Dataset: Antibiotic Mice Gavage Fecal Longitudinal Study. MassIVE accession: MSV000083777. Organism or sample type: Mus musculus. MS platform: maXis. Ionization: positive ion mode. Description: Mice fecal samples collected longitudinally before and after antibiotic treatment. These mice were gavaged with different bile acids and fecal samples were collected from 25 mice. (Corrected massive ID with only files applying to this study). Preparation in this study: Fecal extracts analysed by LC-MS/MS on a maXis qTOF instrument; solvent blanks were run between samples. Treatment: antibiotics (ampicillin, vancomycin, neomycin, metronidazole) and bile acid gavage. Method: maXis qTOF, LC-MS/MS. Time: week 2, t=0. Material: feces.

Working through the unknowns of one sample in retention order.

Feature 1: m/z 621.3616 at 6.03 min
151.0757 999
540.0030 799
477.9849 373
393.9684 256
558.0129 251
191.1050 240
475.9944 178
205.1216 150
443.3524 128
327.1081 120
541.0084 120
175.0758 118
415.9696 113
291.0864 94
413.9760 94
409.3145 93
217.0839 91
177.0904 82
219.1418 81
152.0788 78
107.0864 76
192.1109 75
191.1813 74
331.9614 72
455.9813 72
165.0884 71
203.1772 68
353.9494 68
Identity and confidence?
Ion C34H53O10+, likely [M+H]+ of C34H52O10; structure open. Some main peaks are unassigned, so the spectrum may be mixed.

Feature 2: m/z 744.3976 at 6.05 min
165.0902 999 C10H13O2+
416.2805 207 C22H42NO4S+
417.2876 201
126.0192 117
189.1253 105
166.0907 96
437.1865 95
177.0533 76 C10H9O3+
407.2434 74
120.0768 73
418.2910 72
415.2047 66
439.2893 64 C21H43O9+
300.1924 63
397.3521 62
320.1846 59 C18H26NO4+
381.2476 57 C18H37O8+
336.1951 55 C22H26NO2+
134.1139 54
297.1740 54
152.0655 53
291.2706 53
738.9769 53
145.0211 51
199.1063 51
489.2622 51
145.0545 50
524.3374 50 C29H50NO5S+
Best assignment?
Ion C37H62NO12S+, likely [M+H]+ of C37H61NO12S; structure open. A better scan would help confirm this.
Structure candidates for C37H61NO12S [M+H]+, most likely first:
Cc1c(C)c2c(c(C)c1OC1OC(C(=O)O)C(O)C(O)C1O)CCC(C)(CCCC(C)CCCC(C)CCCC(C)C(=O)NCCS(=O)(=O)O)O2 (in silico): 0.17
none of these: 0.83

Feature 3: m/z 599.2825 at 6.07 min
423.2485 999 C25H36NaO4+
337.2735 611 C21H37O3+
424.2615 224 C27H36O4+•
311.1428 173 C23H19O+
98.9848 120
597.2625 104
599.2819 99 precursor
123.1165 95 C9H15+
151.0740 94 C9H11O2+
155.0100 88
116.0684 86
175.1490 82
245.2259 82 C18H29+
339.2917 82
479.3175 82
95.0838 82
124.0512 77
425.2665 73
297.1127 72
261.0183 71
171.1154 68 C13H15+
175.1188 67
158.0526 62
312.2927 61
271.1548 60
189.1540 60
335.0631 58
91.0568 56
Annotation?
Best ion formula, uncertain: C31H44NaO10+.

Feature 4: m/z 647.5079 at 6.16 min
279.2298 999 C18H31O2+
261.2217 266
297.2452 222
199.0187 198
280.2308 124
298.2417 90
135.1171 89 C10H15+
149.1299 85
262.2236 83
209.1541 72
109.1014 65 C8H13+
179.1483 65
121.1051 61
123.1163 59 C9H15+
335.2280 59
217.0391 53
165.1233 52
387.2692 49
159.1431 46
261.1720 45
243.2121 44
175.1496 43
198.9941 40
223.1665 38
120.0873 37
183.1346 37
81.0728 37
215.1769 37
Annotation?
Best ion formula, uncertain: C36H71O9+.

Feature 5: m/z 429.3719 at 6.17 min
165.0907 999 C10H13O2+
137.0987 141
166.0930 139
205.1188 101
97.0988 89
109.0996 79
131.0637 79
121.0682 78
95.0834 74
149.0977 69
109.0524 58
163.0722 57
135.0290 55
239.1762 55
124.8840 54
91.0583 50
243.1751 50
Which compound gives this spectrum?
Ion formula C29H49O2+; adduct and structure open. A better scan would help confirm this.

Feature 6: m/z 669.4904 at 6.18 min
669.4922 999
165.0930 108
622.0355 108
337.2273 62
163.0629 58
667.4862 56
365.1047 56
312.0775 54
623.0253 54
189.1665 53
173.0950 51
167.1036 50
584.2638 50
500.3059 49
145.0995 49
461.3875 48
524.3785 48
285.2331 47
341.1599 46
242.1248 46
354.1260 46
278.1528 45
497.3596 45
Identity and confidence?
Best ion formula, uncertain: C36H70NaO9+. This ion alone may not settle the call.

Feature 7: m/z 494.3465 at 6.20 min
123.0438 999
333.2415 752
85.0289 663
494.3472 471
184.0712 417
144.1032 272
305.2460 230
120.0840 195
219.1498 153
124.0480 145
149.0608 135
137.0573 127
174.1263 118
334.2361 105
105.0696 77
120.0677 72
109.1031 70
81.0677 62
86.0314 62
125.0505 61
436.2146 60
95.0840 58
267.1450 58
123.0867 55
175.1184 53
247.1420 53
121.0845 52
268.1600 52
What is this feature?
Low-mass fragments fit 123.0438 C7H7O2+, 105.0696 C8H9+.

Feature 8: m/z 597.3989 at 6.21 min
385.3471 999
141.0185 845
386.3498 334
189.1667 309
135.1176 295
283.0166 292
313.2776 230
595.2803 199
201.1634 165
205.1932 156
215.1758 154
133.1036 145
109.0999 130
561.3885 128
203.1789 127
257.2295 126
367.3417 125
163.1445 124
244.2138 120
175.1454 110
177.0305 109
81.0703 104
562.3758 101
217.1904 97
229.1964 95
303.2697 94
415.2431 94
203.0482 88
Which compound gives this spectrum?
Best ion formula, uncertain: C33H57O9+. A better scan would help confirm this.
